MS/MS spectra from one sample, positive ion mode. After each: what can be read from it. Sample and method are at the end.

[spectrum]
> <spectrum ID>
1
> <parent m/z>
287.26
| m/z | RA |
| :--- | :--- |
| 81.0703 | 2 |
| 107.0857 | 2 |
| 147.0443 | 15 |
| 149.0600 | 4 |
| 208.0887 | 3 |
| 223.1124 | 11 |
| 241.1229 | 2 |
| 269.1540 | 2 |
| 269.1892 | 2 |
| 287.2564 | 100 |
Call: Low-mass fragments fit 81.0703 C6H9+. No confident formula. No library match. Eluted at 8.8 min.

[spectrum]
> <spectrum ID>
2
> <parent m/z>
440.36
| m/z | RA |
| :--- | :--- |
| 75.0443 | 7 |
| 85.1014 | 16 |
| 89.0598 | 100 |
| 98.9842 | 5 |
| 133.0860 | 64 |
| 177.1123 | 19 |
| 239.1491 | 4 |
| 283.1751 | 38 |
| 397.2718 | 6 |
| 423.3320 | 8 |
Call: Low-mass fragments fit 133.0860 C6H13O3+, 89.0598 C4H9O2+, 85.1014 C6H13+, 75.0443 C3H7O2+. No confident formula. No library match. Eluted at 10.3 min.

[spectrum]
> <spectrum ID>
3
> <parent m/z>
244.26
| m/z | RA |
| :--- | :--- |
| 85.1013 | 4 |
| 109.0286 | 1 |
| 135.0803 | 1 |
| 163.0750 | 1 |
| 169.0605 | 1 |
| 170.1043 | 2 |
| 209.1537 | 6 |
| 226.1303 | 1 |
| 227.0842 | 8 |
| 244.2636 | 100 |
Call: No confident formula. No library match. Eluted at 9.0 min.

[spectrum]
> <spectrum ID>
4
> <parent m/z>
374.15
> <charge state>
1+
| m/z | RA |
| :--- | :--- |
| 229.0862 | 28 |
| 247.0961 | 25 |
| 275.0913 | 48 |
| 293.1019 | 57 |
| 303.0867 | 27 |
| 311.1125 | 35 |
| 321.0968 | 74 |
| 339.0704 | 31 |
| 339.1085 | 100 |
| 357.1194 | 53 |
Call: Reads as calcium adduct ion (CaC15H28NO7+). Eluted at 2.2 min.

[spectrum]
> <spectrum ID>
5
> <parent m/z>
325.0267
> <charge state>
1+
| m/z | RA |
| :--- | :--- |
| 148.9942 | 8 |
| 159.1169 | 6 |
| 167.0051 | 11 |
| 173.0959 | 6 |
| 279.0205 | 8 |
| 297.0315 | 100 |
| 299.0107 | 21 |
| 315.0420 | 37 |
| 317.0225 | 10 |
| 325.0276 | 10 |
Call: No confident formula. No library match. Eluted at 8.1 min.

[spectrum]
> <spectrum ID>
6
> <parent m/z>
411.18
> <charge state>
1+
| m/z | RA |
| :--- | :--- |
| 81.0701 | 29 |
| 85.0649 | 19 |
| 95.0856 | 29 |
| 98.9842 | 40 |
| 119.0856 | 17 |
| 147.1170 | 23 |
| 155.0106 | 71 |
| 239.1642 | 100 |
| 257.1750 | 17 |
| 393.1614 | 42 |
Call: Low-mass fragments fit 147.1170 C11H15+, 119.0856 C9H11+, 95.0856 C7H11+, 85.0649 C5H9O+, 81.0701 C6H9+. No confident formula. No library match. Eluted at 6.6 min.

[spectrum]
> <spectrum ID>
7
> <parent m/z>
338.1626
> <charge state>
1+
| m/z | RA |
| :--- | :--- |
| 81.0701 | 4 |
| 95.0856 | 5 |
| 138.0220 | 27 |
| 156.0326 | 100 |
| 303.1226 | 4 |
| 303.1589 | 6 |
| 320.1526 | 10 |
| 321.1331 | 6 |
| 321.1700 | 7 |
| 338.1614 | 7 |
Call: No confident formula. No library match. Eluted at 6.0 min.

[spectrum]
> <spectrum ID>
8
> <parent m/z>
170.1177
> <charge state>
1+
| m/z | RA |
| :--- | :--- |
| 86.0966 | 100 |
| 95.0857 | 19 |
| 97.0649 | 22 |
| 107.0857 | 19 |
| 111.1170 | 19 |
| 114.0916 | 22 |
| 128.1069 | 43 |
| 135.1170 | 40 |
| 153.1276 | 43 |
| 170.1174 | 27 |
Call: Low-mass fragments fit 128.1069 C7H14NO+, 114.0916 C6H12NO+, 111.1170 C8H15+, 107.0857 C8H11+, 97.0649 C6H9O+, 95.0857 C7H11+, 86.0966 C5H12N+. No confident formula. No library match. Eluted at 7.0 min.

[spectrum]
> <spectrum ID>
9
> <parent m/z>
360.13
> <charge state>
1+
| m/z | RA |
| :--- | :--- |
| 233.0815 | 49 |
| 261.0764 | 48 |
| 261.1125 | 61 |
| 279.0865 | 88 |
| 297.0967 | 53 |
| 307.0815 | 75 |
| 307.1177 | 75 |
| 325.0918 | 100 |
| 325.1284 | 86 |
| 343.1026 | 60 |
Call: No confident formula. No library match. Eluted at 2.7 min.

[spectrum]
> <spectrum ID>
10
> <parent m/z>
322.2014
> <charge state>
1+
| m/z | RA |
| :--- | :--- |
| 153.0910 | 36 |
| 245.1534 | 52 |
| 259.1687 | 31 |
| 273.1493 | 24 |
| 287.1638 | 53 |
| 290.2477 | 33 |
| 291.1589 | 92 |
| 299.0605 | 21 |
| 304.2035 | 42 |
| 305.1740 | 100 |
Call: No confident formula. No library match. Eluted at 8.1 min.

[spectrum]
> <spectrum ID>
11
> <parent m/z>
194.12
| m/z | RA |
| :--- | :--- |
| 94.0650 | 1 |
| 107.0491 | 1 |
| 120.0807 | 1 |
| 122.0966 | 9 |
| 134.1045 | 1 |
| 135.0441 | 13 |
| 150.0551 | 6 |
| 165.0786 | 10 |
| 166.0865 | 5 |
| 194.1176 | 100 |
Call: No confident formula. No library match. Eluted at 6.7 min.

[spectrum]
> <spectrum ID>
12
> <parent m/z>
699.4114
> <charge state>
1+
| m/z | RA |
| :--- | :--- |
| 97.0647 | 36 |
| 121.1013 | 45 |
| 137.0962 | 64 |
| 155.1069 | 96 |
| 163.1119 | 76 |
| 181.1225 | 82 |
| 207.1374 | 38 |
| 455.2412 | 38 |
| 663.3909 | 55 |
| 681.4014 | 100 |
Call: Low-mass fragments fit 163.1119 C11H15O+, 155.1069 C9H15O2+, 137.0962 C9H13O+, 121.1013 C9H13+, 97.0647 C6H9O+. No confident formula. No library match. Eluted at 7.1 min.

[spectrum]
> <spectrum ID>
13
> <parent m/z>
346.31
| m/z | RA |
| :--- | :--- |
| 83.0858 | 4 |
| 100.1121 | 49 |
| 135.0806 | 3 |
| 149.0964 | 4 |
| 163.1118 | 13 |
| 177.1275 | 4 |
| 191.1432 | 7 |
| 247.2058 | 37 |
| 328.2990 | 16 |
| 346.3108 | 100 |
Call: Low-mass fragments fit 163.1118 C11H15O+, 149.0964 C10H13O+, 135.0806 C9H11O+, 100.1121 C6H14N+, 83.0858 C6H11+. No confident formula. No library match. Eluted at 9.9 min.

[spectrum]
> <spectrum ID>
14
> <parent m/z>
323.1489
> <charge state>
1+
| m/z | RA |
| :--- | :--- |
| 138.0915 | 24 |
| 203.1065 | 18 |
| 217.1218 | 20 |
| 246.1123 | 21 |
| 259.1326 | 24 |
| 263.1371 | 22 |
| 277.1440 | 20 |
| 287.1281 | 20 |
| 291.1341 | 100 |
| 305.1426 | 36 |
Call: Low-mass fragments fit 138.0915 C8H12NO+. No confident formula. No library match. Eluted at 4.8 min.

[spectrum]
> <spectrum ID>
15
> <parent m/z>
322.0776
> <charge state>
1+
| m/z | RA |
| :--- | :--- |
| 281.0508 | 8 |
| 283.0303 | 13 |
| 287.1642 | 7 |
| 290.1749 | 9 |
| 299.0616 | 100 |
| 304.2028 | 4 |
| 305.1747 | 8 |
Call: Reads as siloxane background ion. Eluted at 7.9 min.

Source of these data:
Source given for the study: environmental samples
MS platform: Q Exactive
Material: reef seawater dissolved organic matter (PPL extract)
Extract: solid-phase extraction (PPL)
Setting: coral reef, Moorea
Data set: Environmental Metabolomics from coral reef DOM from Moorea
